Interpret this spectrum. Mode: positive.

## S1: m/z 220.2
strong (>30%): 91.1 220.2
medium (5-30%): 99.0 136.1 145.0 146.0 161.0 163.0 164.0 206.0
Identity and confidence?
Best ion formula, uncertain: C14H22NO+. Eluted at 3.4 min.
Candidates for C14H21NO [M+H]+, with the chance of each: Zylofuramine, CCNC(Cc1ccccc1)C1CCCO1, p=0.36; not listed, p=0.64

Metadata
Mass spectrometer: Maxis II HD Bruker q-TOF
Sample: run type: standard
Dataset: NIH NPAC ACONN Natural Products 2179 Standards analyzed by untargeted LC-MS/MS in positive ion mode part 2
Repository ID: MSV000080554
